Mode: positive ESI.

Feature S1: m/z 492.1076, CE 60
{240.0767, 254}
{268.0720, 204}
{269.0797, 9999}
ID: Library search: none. Tentative formulas, best first: C21H22N3O9S+ (83% of fragment height). If right, neutral C21H21N3O9S, [M+H]+.

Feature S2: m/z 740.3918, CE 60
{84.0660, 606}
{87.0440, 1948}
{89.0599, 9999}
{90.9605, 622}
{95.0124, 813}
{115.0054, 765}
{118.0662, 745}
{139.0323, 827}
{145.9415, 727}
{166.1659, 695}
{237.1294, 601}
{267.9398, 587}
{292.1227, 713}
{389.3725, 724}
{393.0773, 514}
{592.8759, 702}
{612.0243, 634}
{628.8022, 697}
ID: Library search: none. No confident formula. Fragments with one fitting formula: 89.0599 C4H9O2+, 87.0440 C4H7O2+. Commonly read as 89.0599 (polyethylene glycol unit), though other structures fit.

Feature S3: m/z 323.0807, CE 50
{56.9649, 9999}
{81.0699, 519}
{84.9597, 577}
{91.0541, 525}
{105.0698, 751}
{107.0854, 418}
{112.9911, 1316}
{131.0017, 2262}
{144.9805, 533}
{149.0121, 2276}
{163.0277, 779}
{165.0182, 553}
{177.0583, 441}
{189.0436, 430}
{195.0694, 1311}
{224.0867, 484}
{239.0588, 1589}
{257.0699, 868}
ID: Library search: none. No confident formula. Fragments with one fitting formula: 165.0182 C8H5O4+, 105.0698 C8H9+, 91.0541 C7H7+, 81.0699 C6H9+.

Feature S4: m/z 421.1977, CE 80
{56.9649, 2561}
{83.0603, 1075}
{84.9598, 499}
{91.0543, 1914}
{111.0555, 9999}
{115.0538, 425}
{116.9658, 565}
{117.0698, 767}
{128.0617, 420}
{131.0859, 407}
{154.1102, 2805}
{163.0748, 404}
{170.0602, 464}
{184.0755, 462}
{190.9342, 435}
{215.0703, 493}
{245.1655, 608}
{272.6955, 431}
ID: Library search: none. Tentative formulas, best first: C21H29N2O7+ (61% of fragment height). Fragments with one fitting formula: 117.0698 C9H9+, 111.0555 C5H7N2O+, 91.0543 C7H7+, 83.0603 C4H7N2+. Commonly read as 91.0543 (benzyl or tropylium), though other structures fit.

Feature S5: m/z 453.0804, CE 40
{59.9203, 651}
{127.1432, 659}
{138.8361, 659}
{165.0547, 781} <C9H9O3+>
{185.9505, 650}
{231.1015, 668} <C14H15O3+>
{243.0535, 614}
{245.1985, 660}
{251.0567, 613}
{259.0970, 808} <C15H15O4+ (loss of C6H3NaO6)>
{277.0480, 9999} <C15H10NaO4+ (loss of C6H8O6)>
{277.1067, 1240}
{277.1413, 1664}
{299.3143, 619}
{313.0565, 685} <C13H13O9+ (loss of C8H5NaO)>
{327.0807, 711}
{339.0275, 649}
{364.7950, 668}
ID: Ion C21H18NaO10+, likely [M+Na]+ of C21H18O10; structure open. This scan alone may not settle the call.

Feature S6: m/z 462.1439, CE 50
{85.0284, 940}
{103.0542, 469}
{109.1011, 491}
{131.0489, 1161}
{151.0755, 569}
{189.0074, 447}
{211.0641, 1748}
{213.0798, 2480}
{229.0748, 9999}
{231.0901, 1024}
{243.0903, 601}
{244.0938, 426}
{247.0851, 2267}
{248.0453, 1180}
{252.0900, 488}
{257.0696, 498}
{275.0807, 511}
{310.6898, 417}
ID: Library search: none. No confident formula. Fragments with one fitting formula: 151.0755 C9H11O2+, 131.0489 C9H7O+, 85.0284 C4H5O2+.

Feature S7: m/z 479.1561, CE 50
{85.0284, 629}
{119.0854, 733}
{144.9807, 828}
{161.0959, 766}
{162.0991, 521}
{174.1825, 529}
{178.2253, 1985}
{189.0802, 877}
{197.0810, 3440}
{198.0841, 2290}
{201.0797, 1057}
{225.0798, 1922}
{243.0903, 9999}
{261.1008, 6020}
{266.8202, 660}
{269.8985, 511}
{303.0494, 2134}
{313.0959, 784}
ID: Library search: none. No confident formula. Fragments with one fitting formula: 161.0959 C11H13O+, 119.0854 C9H11+, 85.0284 C4H5O2+.

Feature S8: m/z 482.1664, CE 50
{56.9648, 650}
{113.0232, 362}
{115.0543, 983} <C9H7+>
{131.0011, 486}
{131.0493, 432} <C9H7O+>
{133.0647, 1005} <C9H9O+>
{143.0490, 554} <C10H7O+>
{147.0439, 1237} <C9H7O2+>
{161.0597, 2358} <C10H9O2+>
{166.0028, 379}
{171.0441, 1597} <C11H7O2+>
{189.0547, 9999} <C11H9O3+>
{203.0706, 1026} <C12H11O3+>
{218.0485, 349}
{236.0594, 431}
{239.0595, 565}
{257.0693, 388}
{306.1651, 362}
ID: The ion is C22H28NO11+. This scan alone may not settle the call.

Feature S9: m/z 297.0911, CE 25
{84.0447, 1300} <C4H6NO+>
{88.0397, 1156} <C3H6NO2+>
{122.0274, 297}
{130.0503, 5629} <C5H8NO3+ (loss of C8H9NOS)>
{132.0118, 5742} <C4H6NO2S+ (loss of C9H11NO2)>
{134.0604, 1359} <C8H8NO+ (loss of C5H9NO3S)>
{135.0683, 850}
{162.0224, 1749} <C5H8NO3S+ (loss of C8H9NO)>
{166.0325, 840} <C8H8NOS+ (loss of C5H9NO3)>
{168.0482, 9999} <C8H10NOS+ (loss of C5H7NO3)>
{174.0220, 375}
{192.0485, 402} <C10H10NOS+ (loss of C3H7NO3)>
{240.0898, 721}
{255.0804, 447} <C11H15N2O3S+ (loss of C2H2O)>
{255.1136, 866}
{297.0920, 1360} <C13H17N2O4S+ (precursor)>
ID: Ion formula probably C13H17N2O4S+. This scan alone may not settle the call.

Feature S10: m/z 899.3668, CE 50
{70.0653, 9999} <C4H8N+>
{130.0651, 1004} <C9H8N+>
{144.0810, 2912} <C10H10N+>
{156.0811, 2739} <C11H10N+>
{157.0973, 680} <C7H13N2O2+>
{168.0806, 817} <C12H10N+>
{170.0598, 1359} <C11H8NO+>
{172.0754, 1242} <C11H10NO+>
{183.0919, 1924} <C12H11N2+>
{184.0757, 2208} <C12H10NO+>
{195.0761, 653} <C9H11N2O3+>
{202.0860, 1154} <C12H12NO2+>
{229.0971, 1114} <C13H13N2O2+>
{230.0809, 1889} <C13H12NO3+>
{247.1078, 792} <C13H15N2O3+>
{274.1070, 779} <C15H16NO4+>
{296.0914, 806} <C17H14NO4+>
{332.1128, 783} <C17H18NO6+>
ID: Ion formula probably C42H55N6O16+. This scan alone may not settle the call.

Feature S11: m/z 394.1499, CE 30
{74.0599, 2399} <C3H8NO+>
{101.0235, 885} <C4H5O3+>
{119.0856, 4155} <C9H11+>
{137.0961, 8223} <C9H13O+>
{141.0179, 1082} <C6H5O4+>
{165.0907, 2081} <C10H13O2+>
{183.0804, 5733} <C13H11O+>
{183.1015, 4700} <C10H15O3+>
{189.0431, 1248} <C10H7NO3+•>
{201.1124, 6722} <C10H17O4+ (loss of C9H7NO4)>
{207.0539, 1228} <C10H9NO4+•>
{218.0807, 1143} <C12H12NO3+ (loss of C7H12O5)>
{218.1175, 9999} <C13H16NO2+ (loss of C6H8O6)>
{260.1280, 2565} <C15H18NO3+ (loss of C4H6O5)>
{283.1201, 1335} <C17H17NO3+•>
{313.0947, 1006} <C17H15NO5+•>
{358.1280, 1508}
{376.1401, 1220} <C19H22NO7+ (loss of H2O)>
ID: Ion C19H24NO8+, likely [M+H]+ of C19H23NO8; structure open.

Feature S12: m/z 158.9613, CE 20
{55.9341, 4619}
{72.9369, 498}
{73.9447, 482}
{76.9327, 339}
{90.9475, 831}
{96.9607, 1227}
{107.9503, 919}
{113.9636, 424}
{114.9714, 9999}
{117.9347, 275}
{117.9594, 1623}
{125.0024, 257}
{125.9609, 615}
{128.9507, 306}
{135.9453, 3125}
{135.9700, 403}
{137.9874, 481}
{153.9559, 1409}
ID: Likely inorganic or metal-containing ion.

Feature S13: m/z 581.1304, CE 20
{307.1307, 4221} <C18H20NaO3+>
{325.1413, 9999} <C18H22NaO4+>
{387.0880, 310}
{405.0985, 1500} <C18H22NaO7S+ (loss of C6H8O6)>
{423.0964, 689} <C16H23O11S+ (loss of C8H7NaO2)>
{483.1629, 516} <C24H28NaO9+ (loss of H2O4S)>
{501.1735, 5151} <C24H30NaO10+ (loss of SO3)>
ID: Ion C24H30NaO13S+, likely [M+Na]+ of C24H30O13S; structure open.

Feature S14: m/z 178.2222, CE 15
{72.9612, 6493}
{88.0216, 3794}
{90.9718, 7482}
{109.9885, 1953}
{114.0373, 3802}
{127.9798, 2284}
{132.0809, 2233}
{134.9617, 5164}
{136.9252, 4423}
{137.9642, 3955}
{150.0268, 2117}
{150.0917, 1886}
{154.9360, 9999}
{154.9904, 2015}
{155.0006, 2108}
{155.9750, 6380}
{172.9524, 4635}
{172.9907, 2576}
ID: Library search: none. No confident formula.

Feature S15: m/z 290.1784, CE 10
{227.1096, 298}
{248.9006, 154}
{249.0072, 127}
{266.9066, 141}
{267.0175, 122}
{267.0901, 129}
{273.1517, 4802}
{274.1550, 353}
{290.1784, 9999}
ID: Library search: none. Tentative formulas, best first: C14H28NO3S+ (29% of fragment height). Neutral losses: NH3 to 273.1517.

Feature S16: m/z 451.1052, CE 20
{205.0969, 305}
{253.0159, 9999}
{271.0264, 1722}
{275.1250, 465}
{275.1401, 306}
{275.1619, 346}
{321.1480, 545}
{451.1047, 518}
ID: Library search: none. Tentative formulas, best first: C20H20N4NaO5S+ (89% of fragment height).

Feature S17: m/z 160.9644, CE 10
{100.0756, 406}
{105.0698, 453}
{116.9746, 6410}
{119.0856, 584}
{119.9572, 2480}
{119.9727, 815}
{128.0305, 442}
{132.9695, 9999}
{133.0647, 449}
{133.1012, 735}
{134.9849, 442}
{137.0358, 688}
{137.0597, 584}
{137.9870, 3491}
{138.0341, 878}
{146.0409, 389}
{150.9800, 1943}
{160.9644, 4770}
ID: Likely inorganic or metal-containing ion.

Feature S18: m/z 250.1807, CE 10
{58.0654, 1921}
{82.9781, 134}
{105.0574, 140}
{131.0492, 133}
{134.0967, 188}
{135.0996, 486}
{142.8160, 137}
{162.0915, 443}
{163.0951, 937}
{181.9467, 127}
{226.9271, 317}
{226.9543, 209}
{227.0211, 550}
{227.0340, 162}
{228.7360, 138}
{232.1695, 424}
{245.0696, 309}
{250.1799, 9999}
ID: [M+H]+ of C15H23NO2; best candidate, uncertain: N,O-Desmethyltramadol, CN(C)CC1CCCCC1(O)c1cccc(O)c1.

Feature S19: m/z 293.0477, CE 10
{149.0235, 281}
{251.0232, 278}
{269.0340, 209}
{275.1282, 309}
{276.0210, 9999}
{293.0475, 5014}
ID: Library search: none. Tentative formulas, best first: C17H10ClN2O+ (45% of fragment height); C9H14ClN4O3S+ (53% of fragment height). If right, neutral C17H9ClN2O, [M+H]+. Neutral losses: NH3 to 276.0210.

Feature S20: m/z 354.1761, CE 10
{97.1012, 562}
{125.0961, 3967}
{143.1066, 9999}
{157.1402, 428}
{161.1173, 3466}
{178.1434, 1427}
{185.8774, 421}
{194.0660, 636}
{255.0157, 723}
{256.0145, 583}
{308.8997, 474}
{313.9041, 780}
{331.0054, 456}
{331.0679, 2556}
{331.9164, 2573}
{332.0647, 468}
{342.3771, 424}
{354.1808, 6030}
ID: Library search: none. Tentative formulas, best first: C14H28NO9+ (40% of fragment height). Neutral losses: C6H8O6 to 178.1434. Fragments with one fitting formula: 161.1173 C8H17O3+, 143.1066 C8H15O2+, 125.0961 C8H13O+, 97.1012 C7H13+.

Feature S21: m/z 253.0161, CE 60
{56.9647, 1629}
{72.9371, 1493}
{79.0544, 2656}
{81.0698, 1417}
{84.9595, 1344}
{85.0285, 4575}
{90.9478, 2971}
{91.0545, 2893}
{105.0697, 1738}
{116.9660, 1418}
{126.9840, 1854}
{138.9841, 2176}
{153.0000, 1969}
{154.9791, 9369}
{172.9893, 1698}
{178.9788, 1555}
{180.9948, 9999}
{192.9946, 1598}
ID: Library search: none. No confident formula. Neutral losses: C2H4O2 to 192.9946. Fragments with one fitting formula: 91.0545 C7H7+, 85.0285 C4H5O2+, 79.0544 C6H7+. Commonly read as 91.0545 (benzyl or tropylium), though other structures fit.

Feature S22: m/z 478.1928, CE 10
{179.0464, 244}
{267.1228, 9999} <C14H19O5+>
{278.1558, 226}
{285.1332, 2812} <C14H21O6+ (loss of C6H11NO6)>
{291.8324, 218}
{302.1414, 322}
{325.7153, 219}
{336.1638, 208}
{372.9699, 200}
{375.7804, 255}
{405.4817, 224}
{437.1141, 256}
{455.1237, 613}
{469.8888, 219}
ID: Ion C20H32NO12+, likely [M+NH4]+ of C20H28O12; structure open. This scan alone may not settle the call.

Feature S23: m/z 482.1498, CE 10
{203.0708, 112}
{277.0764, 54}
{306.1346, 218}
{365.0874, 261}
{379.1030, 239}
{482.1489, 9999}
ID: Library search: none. Tentative formulas, best first: C22H28NO9S+ (100% of fragment height).

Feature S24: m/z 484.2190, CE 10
{54.0178, 452}
{61.0141, 498}
{61.9085, 282}
{66.9026, 261}
{83.9243, 489}
{114.0662, 626}
{127.8720, 495}
{255.0898, 499}
{268.9380, 599}
{308.1505, 1614} <C16H22NO5+ (loss of C7H12O5)>
{308.1863, 9999} <C17H26NO4+ (loss of C6H8O6)>
{391.9631, 436}
{443.1241, 510}
{461.9430, 439}
{464.9728, 513}
{466.1774, 538}
{474.9598, 497}
{484.2187, 2269} <C23H34NO10+ (precursor)>
ID: Ion C23H34NO10+, likely [M+H]+ of C23H33NO10; structure open. This scan alone may not settle the call.

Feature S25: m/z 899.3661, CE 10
{67.9290, 537}
{199.0173, 530}
{222.9952, 545}
{223.8272, 572}
{259.9721, 534}
{314.7373, 696}
{315.0507, 545} <C16H11O7+>
{330.0834, 607}
{344.8841, 528}
{464.2025, 9999}
{509.8851, 579}
{571.3083, 552}
{614.4059, 612} <C37H52N5O3+>
{633.6921, 537}
{633.9625, 555}
{885.7644, 614}
{889.2597, 556}
{899.3657, 608} <C42H55N6O16+ (precursor)>
ID: Ion formula probably C42H55N6O16+. This scan alone may not settle the call.

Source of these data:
Organism listed for the study: Homo sapiens
Title: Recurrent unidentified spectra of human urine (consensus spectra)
